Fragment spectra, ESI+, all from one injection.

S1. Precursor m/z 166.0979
1) 56.0500 (42) "C3H6N+"
2) 59.0609 (73) "C2H7N2+"
3) 83.0606 (109) "C4H7N2+ (C4H5NO lost)"
4) 107.0606 (70) "C6H7N2+ (C2H5NO lost)"
5) 109.0763 (98) "C6H9N2+ (C2H3NO lost)"
6) 111.0919 (49) "C6H11N2+ (C2HNO lost)"
7) 122.0716 (105) "C6H8N3+ (C2H4O lost)"
8) 124.0873 (937) "C6H10N3+ (C2H2O lost)"
9) 125.0825 (999)
10) 126.1029 (49)
11) 148.0872 (101) "C8H10N3+ (H2O lost)"
12) 149.0824 (82)
13) 150.1029 (133)
14) 166.0979 (230) "precursor"
Identity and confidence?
C8H12N3O+; most likely C8H11N3O as [M+H]+. No structure assigned. This scan alone may not settle the call. Eluted at 7.3 min.
Ranked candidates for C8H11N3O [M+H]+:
N-(2,5-dimethylpyrimidin-4-yl)acetamide, CC(=O)Nc1nc(C)ncc1C (in silico), p=0.08
CC(=O)Nc1cnc(C)nc1C (in silico), p=0.04
CC(=O)Nc1nc(C)cnc1C (in silico), p=0.03
none of these, p=0.85

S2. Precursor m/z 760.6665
1) 57.0704 (34)
2) 67.0547 (10)
3) 69.0703 (15)
4) 71.0859 (22)
5) 81.0700 (14)
6) 83.0857 (18)
7) 85.1013 (10)
8) 95.0856 (25)
9) 97.1013 (12)
10) 109.1013 (11)
11) 283.2635 (999) "C18H35O2+"
12) 284.2669 (192)
13) 311.2948 (919) "C20H39O2+"
14) 312.2981 (185)
Annotation?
Likely CCCCCCCCCCCCCCCCCC(=O)OCCOCCOCCOCCOCCOC(=O)CCCCCCCCCCCCCCC or a close isomer (C44H86O8, [M+NH4]+). Likely class: Glycerolipids. Eluted at 7.3 min.
Ranked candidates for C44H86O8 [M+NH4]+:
CCCCCCCCCCCCCCCCCC(=O)OCCOCCOCCOCCOCCOC(=O)CCCCCCCCCCCCCCC, p=0.78
none of these, p=0.22

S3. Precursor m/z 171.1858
1) 59.0609 (46) "C2H7N2+"
2) 72.0811 (112) "C4H10N+ (C6H13N lost)"
3) 85.0762 (58) "C4H9N2+ (C6H14 lost)"
4) 86.0967 (63) "C5H12N+ (C5H11N lost)"
5) 89.0711 (49)
6) 100.0507 (52)
7) 100.1122 (999) "C6H14N+ (C4H9N lost)"
8) 101.1156 (63)
9) 113.1076 (91) "C6H13N2+ (C4H10 lost)"
10) 126.1030 (87)
11) 128.1439 (76) "C8H18N+ (C2H5N lost)"
12) 130.0614 (122)
13) 154.1342 (65)
14) 171.1857 (96) "precursor"
Identity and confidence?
C10H23N2+; most likely C10H22N2 as [M+H]+. No structure assigned. Eluted at 7.3 min.

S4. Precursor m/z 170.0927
1) 59.0609 (289) "C2H7N2+"
2) 72.0811 (193) "C4H10N+ (C3H2N2O2 lost)"
3) 83.0606 (219) "C4H7N2+ (C3H5NO2 lost)"
4) 86.0965 (75) "C5H12N+ (C2N2O2 lost)"
5) 89.0711 (70) "C3H9N2O+ (C4H3NO lost)"
6) 98.0714 (135) "C4H8N3+ (C3H4O2 lost)"
7) 100.0871 (70) "C4H10N3+ (C3H2O2 lost)"
8) 100.1122 (999)
9) 110.0715 (85) "C5H8N3+ (C2H4O2 lost)"
10) 111.0919 (329) "C6H11N2+ (CHNO2 lost)"
11) 113.1075 (104)
12) 124.0873 (398) "C6H10N3+ (CH2O2 lost)"
13) 126.1029 (66) "C6H12N3+ (CO2 lost)"
14) 154.1340 (91)
What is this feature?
C7H12N3O2+; most likely C7H11N3O2 as [M+H]+. No structure assigned. Eluted at 7.3 min.
Ranked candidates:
1-Methyl-L-histidine, Cn1cnc(CC(N)C(=O)O)c1 as [M+H]+, p=0.06
3-methylhistidine, C[n+]1c[nH]cc1CC(N)C(=O)O as [M+H]+, p=0.06
2-(1H-imidazol-5-ylmethylamino)propanoic acid, CC(NCc1cnc[nH]1)C(=O)O as [M+H]+, p=0.04
none of these, p=0.84

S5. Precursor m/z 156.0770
1) 69.0451 (331) "C3H5N2+ (C3H5NO2 lost)"
2) 70.0655 (47) "C4H8N+ (C2H2N2O2 lost)"
3) 72.0811 (90) "C4H10N+ (C2N2O2 lost)"
4) 85.0762 (40)
5) 91.8916 (45)
6) 97.0762 (71) "C5H9N2+ (CHNO2 lost)"
7) 98.0965 (40)
8) 110.0716 (999) "C5H8N3+ (CH2O2 lost)"
9) 111.0749 (44)
10) 111.0919 (72)
11) 112.0871 (69) "C5H10N3+ (CO2 lost)"
12) 113.1075 (44)
13) 114.1029 (177)
14) 138.1031 (63)
Which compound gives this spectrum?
Tentatively histidine, NC(Cc1c[nH]cn1)C(=O)O (C6H9N3O2, [M+H]+). Eluted at 7.4 min.
Ranked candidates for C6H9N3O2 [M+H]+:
histidine, NC(Cc1c[nH]cn1)C(=O)O, p=0.63
none of these, p=0.37

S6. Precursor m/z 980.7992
1) 57.0704 (38)
2) 69.0703 (22)
3) 71.0859 (38)
4) 81.0701 (24)
5) 83.0858 (27)
6) 85.1014 (19)
7) 89.0598 (33)
8) 95.0856 (24)
9) 109.1015 (17)
10) 133.0863 (14)
11) 283.2635 (999) "C18H35O2+"
12) 284.2669 (174)
13) 311.2948 (960) "C20H39O2+"
14) 312.2982 (182)
What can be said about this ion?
Tentatively CCCCCCCCCCCCCCCCCC(=O)OCCOCCOCCOCCOCCOCCOCCOCCOCCOCCOC(=O)CCCCCCCCCCCCCCC or a related isomer (C54H106O13, [M+NH4]+). Eluted at 7.4 min.
Ranked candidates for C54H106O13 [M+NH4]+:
CCCCCCCCCCCCCCCCCC(=O)OCCOCCOCCOCCOCCOCCOCCOCCOCCOCCOC(=O)CCCCCCCCCCCCCCC, p=0.60
none of these, p=0.40

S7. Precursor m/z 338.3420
1) 57.0705 (24)
2) 69.0703 (23)
3) 83.0855 (32)
4) 85.9366 (23)
5) 88.0757 (44) "C4H10NO+"
6) 91.8912 (32)
7) 123.0392 (28)
8) 140.9954 (25)
9) 256.2636 (845) "C16H34NO+ (C6H10 lost)"
10) 257.2669 (149)
11) 298.1782 (26)
12) 300.1043 (31)
13) 338.3420 (999) "precursor"
What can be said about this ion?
Likely N-cyclohexylhexadecanamide, CCCCCCCCCCCCCCCC(=O)NC1CCCCC1 or a close isomer (C22H43NO, [M+H]+). Eluted at 7.4 min.
Ranked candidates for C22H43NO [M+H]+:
N-cyclohexylhexadecanamide, CCCCCCCCCCCCCCCC(=O)NC1CCCCC1, p=0.74
none of these, p=0.26

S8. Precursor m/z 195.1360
1) 89.0599 (503)
2) 110.0714 (235) "C5H8N3+ (C3H7N3 lost)"
3) 112.0872 (273) "C5H10N3+ (C3H5N3 lost)"
4) 113.0824 (867) "C4H9N4+ (C4H6N2 lost)"
5) 135.1171 (305)
6) 137.0826 (524) "C6H9N4+ (C2H6N2 lost)"
7) 149.0825 (263) "C7H9N4+ (CH6N2 lost)"
8) 151.0979 (261) "C7H11N4+ (CH4N2 lost)"
9) 154.1090 (999) "C6H12N5+ (C2H3N lost)"
10) 155.0930 (587)
11) 161.0822 (283)
12) 178.1091 (739) "C8H12N5+ (NH3 lost)"
13) 179.0931 (532)
14) 195.1363 (384) "precursor"
Identity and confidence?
Ion formula probably C8H15N6+. Eluted at 7.4 min.

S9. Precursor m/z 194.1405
1) 71.0607 (267) "C3H7N2+"
2) 89.0599 (538)
3) 111.0919 (235) "C6H11N2+ (C3H5N3 lost)"
4) 112.0873 (250) "C5H10N3+ (C4H6N2 lost)"
5) 113.0824 (623) "C4H9N4+ (C5H7N lost)"
6) 135.1172 (680)
7) 136.0872 (341) "C7H10N3+ (C2H6N2 lost)"
8) 137.0826 (376) "C6H9N4+ (C3H7N lost)"
9) 153.1138 (293) "C7H13N4+ (C2H3N lost)"
10) 154.1090 (999) "C6H12N5+ (C3H4 lost)"
11) 155.0929 (219)
12) 178.1091 (722) "C8H12N5+ (CH4 lost)"
13) 179.0932 (254)
14) 194.1405 (333) "precursor"
Annotation?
Ion formula probably C9H16N5+. Eluted at 7.5 min.

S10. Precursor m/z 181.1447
1) 97.0762 (265) "C5H9N2+ (C4H8N2 lost)"
2) 111.0920 (164) "C6H11N2+ (C3H6N2 lost)"
3) 112.0873 (157) "C5H10N3+ (C4H7N lost)"
4) 113.9640 (999)
5) 116.9722 (186)
6) 122.0715 (202) "C6H8N3+ (C3H9N lost)"
7) 131.9746 (211)
8) 136.0874 (149) "C7H10N3+ (C2H7N lost)"
9) 138.1032 (193) "C7H12N3+ (C2H5N lost)"
10) 139.0982 (290) "C6H11N4+ (C3H6 lost)"
11) 139.9884 (199)
12) 141.9590 (204)
13) 164.1185 (145) "C9H14N3+ (NH3 lost)"
14) 181.1450 (185) "precursor"
What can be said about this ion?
Ion formula probably C9H17N4+. Another ion of the same compound would help confirm this. Eluted at 7.5 min.

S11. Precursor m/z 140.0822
1) 56.0501 (75) "C3H6N+ (C3H4N2O lost)"
2) 57.0453 (67) "C2H5N2+ (C4H5NO lost)"
3) 59.0609 (77) "C2H7N2+ (C4H3NO lost)"
4) 81.0450 (102) "C4H5N2+ (C2H5NO lost)"
5) 95.0605 (337) "C5H7N2+ (CH3NO lost)"
6) 97.0762 (103) "C5H9N2+ (HNCO lost)"
7) 98.0715 (999) "C4H8N3+ (C2H2O lost)"
8) 99.0555 (98) "C4H7N2O+ (C2H3N lost)"
9) 99.0749 (73)
10) 99.0919 (75)
11) 108.0684 (71)
12) 116.9722 (119)
13) 122.0716 (439) "C6H8N3+ (H2O lost)"
14) 140.0823 (285) "precursor"
Annotation?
C6H10N3O+; most likely C6H9N3O as [M+H]+. No structure assigned. Eluted at 7.5 min.

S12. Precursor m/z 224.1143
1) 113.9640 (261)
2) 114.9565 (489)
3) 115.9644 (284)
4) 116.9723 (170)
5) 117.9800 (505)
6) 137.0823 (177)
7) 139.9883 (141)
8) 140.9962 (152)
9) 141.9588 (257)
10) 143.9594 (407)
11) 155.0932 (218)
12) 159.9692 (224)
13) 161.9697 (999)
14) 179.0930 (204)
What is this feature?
Neutral losses: CH3NO to 179.0930. Low-mass fragments fit 155.0932 C6H11N4O+, 137.0823 C6H9N4+. No confident formula. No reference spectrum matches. Eluted at 7.6 min.

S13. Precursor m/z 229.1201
1) 91.8931 (120)
2) 95.0856 (141) "C7H11+"
3) 97.0761 (120) "C5H9N2+"
4) 106.0403 (414) "C5H4N3+"
5) 121.9732 (130)
6) 147.0669 (999) "C7H7N4+ (C4H6N2 lost)"
7) 148.0873 (164) "C8H10N3+ (C3H3N3 lost)"
8) 165.9629 (129)
9) 187.0985 (283) "C10H11N4+ (CH2N2 lost)"
10) 188.0939 (495) "C9H10N5+ (C2H3N lost)"
11) 188.1066 (427) "C10H12N4+•"
12) 189.1139 (114) "C10H13N4+ (CN2 lost)"
13) 206.1042 (120)
14) 229.1201 (378) "precursor"
Identity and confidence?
Ion formula probably C11H13N6+. This scan alone may not settle the call. Eluted at 7.6 min.

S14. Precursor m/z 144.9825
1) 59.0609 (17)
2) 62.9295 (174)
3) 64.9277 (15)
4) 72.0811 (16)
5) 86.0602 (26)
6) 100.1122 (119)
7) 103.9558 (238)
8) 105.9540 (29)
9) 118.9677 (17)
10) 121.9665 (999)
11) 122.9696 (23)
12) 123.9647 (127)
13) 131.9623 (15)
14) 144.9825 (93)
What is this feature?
Reads as inorganic or metal-containing ion. Eluted at 7.6 min.

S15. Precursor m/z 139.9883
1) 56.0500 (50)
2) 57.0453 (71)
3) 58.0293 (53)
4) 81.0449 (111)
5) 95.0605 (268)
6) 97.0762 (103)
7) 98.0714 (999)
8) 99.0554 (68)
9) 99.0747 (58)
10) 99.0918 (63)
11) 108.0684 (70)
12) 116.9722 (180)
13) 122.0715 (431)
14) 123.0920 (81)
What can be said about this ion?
No confident formula. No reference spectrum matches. Eluted at 7.6 min.

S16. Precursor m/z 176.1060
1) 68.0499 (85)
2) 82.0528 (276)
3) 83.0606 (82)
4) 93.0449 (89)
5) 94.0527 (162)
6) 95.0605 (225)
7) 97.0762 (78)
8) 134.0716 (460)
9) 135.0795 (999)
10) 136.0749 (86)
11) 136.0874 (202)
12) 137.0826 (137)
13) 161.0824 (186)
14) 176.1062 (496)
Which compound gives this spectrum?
Low-mass fragments fit 161.0824 C8H9N4+, 137.0826 C6H9N4+, 136.0874 C7H10N3+, 134.0716 C7H8N3+, 68.0499 C4H6N+. No confident formula. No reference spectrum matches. Eluted at 7.6 min.

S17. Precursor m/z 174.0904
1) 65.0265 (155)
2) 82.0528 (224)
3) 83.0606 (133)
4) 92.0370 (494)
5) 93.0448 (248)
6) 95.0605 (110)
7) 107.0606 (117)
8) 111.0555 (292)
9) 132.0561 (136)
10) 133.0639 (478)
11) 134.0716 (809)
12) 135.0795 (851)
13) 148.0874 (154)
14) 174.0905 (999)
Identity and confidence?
Low-mass fragments fit 134.0716 C7H8N3+, 132.0561 C7H6N3+, 107.0606 C6H7N2+. No confident formula. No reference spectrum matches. Eluted at 7.7 min.

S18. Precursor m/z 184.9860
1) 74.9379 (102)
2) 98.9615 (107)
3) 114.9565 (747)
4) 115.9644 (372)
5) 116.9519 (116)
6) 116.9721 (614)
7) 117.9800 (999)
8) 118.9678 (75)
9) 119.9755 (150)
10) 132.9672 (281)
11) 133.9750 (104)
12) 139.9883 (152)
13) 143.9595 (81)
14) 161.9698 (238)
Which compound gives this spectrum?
Reads as inorganic or metal-containing ion. Eluted at 7.7 min.

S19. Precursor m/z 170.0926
1) 56.0500 (173) "C3H6N+"
2) 59.0609 (626) "C2H7N2+"
3) 72.0812 (225) "C4H10N+ (C3H2N2O2 lost)"
4) 83.0606 (514) "C4H7N2+ (C3H5NO2 lost)"
5) 85.0762 (110) "C4H9N2+ (C3H3NO2 lost)"
6) 97.0761 (128) "C5H9N2+ (C2H3NO2 lost)"
7) 98.0715 (199) "C4H8N3+ (C3H4O2 lost)"
8) 99.0918 (134) "C5H11N2+ (C2HNO2 lost)"
9) 100.1122 (999)
10) 110.0716 (138) "C5H8N3+ (C2H4O2 lost)"
11) 111.0918 (438) "C6H11N2+ (CHNO2 lost)"
12) 124.0873 (893) "C6H10N3+ (CH2O2 lost)"
13) 125.0714 (159) "C6H9N2O+ (CH3NO lost)"
14) 152.1185 (142)
What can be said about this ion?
C7H12N3O2+; most likely C7H11N3O2 as [M+H]+. No structure assigned. Eluted at 7.7 min.
Ranked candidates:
1-Methyl-L-histidine, Cn1cnc(CC(N)C(=O)O)c1 as [M+H]+, p=0.06
3-methylhistidine, C[n+]1c[nH]cc1CC(N)C(=O)O as [M+H]+, p=0.06
2-(1H-imidazol-5-ylmethylamino)propanoic acid, CC(NCc1cnc[nH]1)C(=O)O as [M+H]+, p=0.04
none of these, p=0.84

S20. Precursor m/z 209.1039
1) 87.0442 (55) "C4H7O2+"
2) 97.0762 (110) "C5H9N2+"
3) 110.0715 (79) "C5H8N3+ (C4H5NO2 lost)"
4) 111.0556 (77) "C5H7N2O+ (C4H6N2O lost)"
5) 111.0919 (77) "C6H11N2+ (C3H2N2O2 lost)"
6) 122.0715 (177) "C6H8N3+ (C3H5NO2 lost)"
7) 124.0873 (97) "C6H10N3+ (C3H3NO2 lost)"
8) 138.1030 (70) "C7H12N3+ (C2HNO2 lost)"
9) 150.0666 (250) "C7H8N3O+ (C2H5NO lost)"
10) 163.0981 (226) "C8H11N4+ (CH2O2 lost)"
11) 164.0819 (132) "C8H10N3O+ (CH3NO lost)"
12) 165.1136 (56) "C8H13N4+ (CO2 lost)"
13) 168.0770 (999) "C7H10N3O2+ (C2H3N lost)"
14) 209.1040 (68) "precursor"
Which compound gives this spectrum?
Ion formula probably C9H13N4O2+. Eluted at 7.7 min.

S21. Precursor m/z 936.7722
1) 57.0704 (33)
2) 69.0703 (16)
3) 71.0858 (22)
4) 81.0701 (19)
5) 83.0857 (16)
6) 85.1013 (18)
7) 89.0598 (22)
8) 95.0857 (22)
9) 97.1014 (13)
10) 109.1013 (11)
11) 283.2634 (999) "C18H35O2+"
12) 284.2668 (162)
13) 311.2947 (873) "C20H39O2+"
14) 312.2981 (165)
Annotation?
Likely CCCCCCCCCCCCCCCCCC(=O)OCCOCCOCCOCCOCCOCCOCCOCCOCCOC(=O)CCCCCCCCCCCCCCC or a close isomer (C52H102O12, [M+NH4]+). Eluted at 7.8 min.
Ranked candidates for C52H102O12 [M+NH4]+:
CCCCCCCCCCCCCCCCCC(=O)OCCOCCOCCOCCOCCOCCOCCOCCOCCOC(=O)CCCCCCCCCCCCCCC, p=0.75
none of these, p=0.25

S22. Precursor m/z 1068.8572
1) 71.0857 (24)
2) 81.0702 (29)
3) 83.0858 (26)
4) 89.0598 (46)
5) 91.8902 (32)
6) 91.8932 (38)
7) 93.9820 (24)
8) 95.0857 (36)
9) 97.1013 (22)
10) 283.2634 (999) "C18H35O2+"
11) 284.2667 (173)
12) 311.2948 (841) "C20H39O2+"
13) 312.2977 (135)
14) 528.8629 (22)
Which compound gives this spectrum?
Likely CCCCCCCCCCCCCCCCCC(=O)OCCOCCOCCOCCOCCOCCOCCOCCOCCOCCOCCOCCOC(=O)CCCCCCCCCCCCCCC or a close isomer (C58H114O15, [M+NH4]+). Eluted at 7.8 min.
Ranked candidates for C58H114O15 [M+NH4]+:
CCCCCCCCCCCCCCCCCC(=O)OCCOCCOCCOCCOCCOCCOCCOCCOCCOCCOCCOCCOC(=O)CCCCCCCCCCCCCCC, p=0.74
none of these, p=0.26

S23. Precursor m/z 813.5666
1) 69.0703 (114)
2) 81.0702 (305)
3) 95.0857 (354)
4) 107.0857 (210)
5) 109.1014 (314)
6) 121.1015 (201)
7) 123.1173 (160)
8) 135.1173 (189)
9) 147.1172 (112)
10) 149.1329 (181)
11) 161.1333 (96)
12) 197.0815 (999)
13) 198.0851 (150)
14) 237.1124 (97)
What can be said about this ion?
Low-mass fragments fit 161.1333 C12H17+, 149.1329 C11H17+, 147.1172 C11H15+, 135.1173 C10H15+, 123.1173 C9H15+, 121.1015 C9H13+, 109.1014 C8H13+, 107.0857 C8H11+, 95.0857 C7H11+, 81.0702 C6H9+, 69.0703 C5H9+. No confident formula. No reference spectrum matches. Eluted at 7.8 min.

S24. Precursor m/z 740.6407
1) 55.0548 (88) "C4H7+"
2) 57.0704 (110) "C4H9+"
3) 67.0546 (93) "C5H7+"
4) 81.0701 (439) "C6H9+"
5) 83.0856 (111) "C6H11+"
6) 91.8918 (157)
7) 95.0856 (319) "C7H11+"
8) 109.1014 (148) "C8H13+"
9) 283.2643 (93) "C18H35O2+"
10) 309.2794 (999) "C20H37O2+"
11) 310.2828 (250)
12) 349.9480 (92)
13) 497.2132 (94)
14) 610.3904 (104)
Annotation?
Ion formula probably C44H86NO7+. Eluted at 7.8 min.

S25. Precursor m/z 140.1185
1) 57.0452 (76) "C2H5N2+ (C5H9N lost)"
2) 81.0450 (131) "C4H5N2+ (C3H9N lost)"
3) 82.0653 (75) "C5H8N+ (C2H6N2 lost)"
4) 95.0605 (278) "C5H7N2+ (C2H7N lost)"
5) 97.0762 (122) "C5H9N2+ (C2H5N lost)"
6) 98.0714 (999) "C4H8N3+ (C3H6 lost)"
7) 99.0555 (85)
8) 99.0748 (91)
9) 100.0506 (72)
10) 108.0684 (133) "C6H8N2+•"
11) 116.9721 (172)
12) 122.0716 (440)
13) 123.0919 (122) "C7H11N2+ (NH3 lost)"
14) 140.1187 (193) "precursor"
What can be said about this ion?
C7H14N3+; most likely C7H13N3 as [M+H]+. No structure assigned. Eluted at 7.9 min.

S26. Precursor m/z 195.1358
1) 59.0609 (186) "C2H7N2+"
2) 89.0598 (273)
3) 110.0715 (295) "C5H8N3+ (C3H7N3 lost)"
4) 112.0870 (184) "C5H10N3+ (C3H5N3 lost)"
5) 113.0824 (717) "C4H9N4+ (C4H6N2 lost)"
6) 137.0827 (506) "C6H9N4+ (C2H6N2 lost)"
7) 151.0982 (271) "C7H11N4+ (CH4N2 lost)"
8) 154.1090 (999) "C6H12N5+ (C2H3N lost)"
9) 155.0930 (340)
10) 161.0824 (199)
11) 178.1091 (803) "C8H12N5+ (NH3 lost)"
12) 179.0933 (329)
13) 179.1295 (176)
14) 195.1363 (294) "precursor"
What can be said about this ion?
Ion formula probably C8H15N6+. Eluted at 7.9 min.

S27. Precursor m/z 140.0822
1) 59.0609 (85) "C2H7N2+ (C4H3NO lost)"
2) 81.0450 (130) "C4H5N2+ (C2H5NO lost)"
3) 82.0653 (84) "C5H8N+ (CH2N2O lost)"
4) 95.0605 (303) "C5H7N2+ (CH3NO lost)"
5) 97.0762 (120) "C5H9N2+ (HNCO lost)"
6) 98.0714 (999) "C4H8N3+ (C2H2O lost)"
7) 99.0554 (82) "C4H7N2O+ (C2H3N lost)"
8) 99.0747 (87)
9) 99.0918 (82)
10) 108.0683 (151)
11) 116.9721 (195)
12) 122.0715 (441) "C6H8N3+ (H2O lost)"
13) 123.0919 (138)
14) 140.0822 (238) "precursor"
Identity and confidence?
C6H10N3O+; most likely C6H9N3O as [M+H]+. No structure assigned. Eluted at 7.9 min.

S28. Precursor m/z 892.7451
1) 57.0703 (24)
2) 67.0546 (23)
3) 69.0702 (20)
4) 71.0858 (22)
5) 81.0702 (36)
6) 83.0857 (18)
7) 85.1014 (14)
8) 93.0701 (17)
9) 95.0856 (38)
10) 109.1013 (20)
11) 283.2635 (999) "C18H35O2+"
12) 284.2669 (183)
13) 311.2947 (916) "C20H39O2+"
14) 312.2981 (170)
What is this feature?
Likely CCCCCCCCCCCCCCCCCC(=O)OCCOCCOCCOCCOCCOCCOCCOCCOC(=O)CCCCCCCCCCCCCCC or a close isomer (C50H98O11, [M+NH4]+). Eluted at 7.9 min.
Ranked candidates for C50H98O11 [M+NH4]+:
CCCCCCCCCCCCCCCCCC(=O)OCCOCCOCCOCCOCCOCCOCCOCCOC(=O)CCCCCCCCCCCCCCC, p=0.75
none of these, p=0.25

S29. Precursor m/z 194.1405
1) 71.0607 (179) "C3H7N2+"
2) 89.0598 (287)
3) 111.0919 (179) "C6H11N2+ (C3H5N3 lost)"
4) 112.0871 (270) "C5H10N3+ (C4H6N2 lost)"
5) 113.0823 (483) "C4H9N4+ (C5H7N lost)"
6) 135.1171 (295)
7) 136.0874 (345) "C7H10N3+ (C2H6N2 lost)"
8) 137.0825 (331) "C6H9N4+ (C3H7N lost)"
9) 154.1090 (999) "C6H12N5+ (C3H4 lost)"
10) 161.0824 (180)
11) 177.1141 (192)
12) 178.1090 (770) "C8H12N5+ (CH4 lost)"
13) 179.0934 (164)
14) 194.1408 (220) "precursor"
What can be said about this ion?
Ion formula probably C9H16N5+. Eluted at 7.9 min.

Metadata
Acquired on: Q Exactive
Run type: blank
Title: U19 T1000 Serum Untargeted Metabolomics
